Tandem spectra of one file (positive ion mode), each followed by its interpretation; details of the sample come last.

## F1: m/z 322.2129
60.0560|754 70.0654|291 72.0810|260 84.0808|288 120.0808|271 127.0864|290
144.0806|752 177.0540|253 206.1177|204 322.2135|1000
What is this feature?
Low-mass fragments fit 144.0806 C10H10N+, 127.0864 C6H11N2O+, 120.0808 C8H10N+, 84.0808 C5H10N+, 72.0810 C4H10N+, 70.0654 C4H8N+. No confident formula. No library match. It comes off at 55 s.

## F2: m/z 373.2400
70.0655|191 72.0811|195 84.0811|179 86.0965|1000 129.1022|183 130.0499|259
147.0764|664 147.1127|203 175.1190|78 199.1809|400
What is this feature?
Low-mass fragments fit 147.1127 C6H15N2O2+, 147.0764 C5H11N2O3+, 130.0499 C5H8NO3+, 129.1022 C6H13N2O+, 86.0965 C5H12N+, 84.0811 C5H10N+, 72.0811 C4H10N+, 70.0655 C4H8N+. No confident formula. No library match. It comes off at 65 s.

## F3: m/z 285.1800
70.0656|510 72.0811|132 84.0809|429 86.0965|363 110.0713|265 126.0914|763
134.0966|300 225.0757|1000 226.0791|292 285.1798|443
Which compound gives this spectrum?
Ion formula probably C14H25N2O4+. Another ion of the same compound would help confirm this. Estimated probability 0.63. It comes off at 67 s.
Peaks:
  m/z 285.1798 precursor
  m/z 134.0966 C9H12N+
  m/z 126.0914 C7H12NO+
  m/z 86.0965 C5H12N+
  m/z 84.0809 C5H10N+
  m/z 72.0811 C4H10N+
  m/z 70.0656 C4H8N+

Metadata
Source: Homo sapiens
MS platform: Q Exactive
Preparation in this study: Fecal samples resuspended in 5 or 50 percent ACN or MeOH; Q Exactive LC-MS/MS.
Extract: 50% acetonitrile
Material: feces
Study: Fecal characterization test dataset
Tags: feces
Accession: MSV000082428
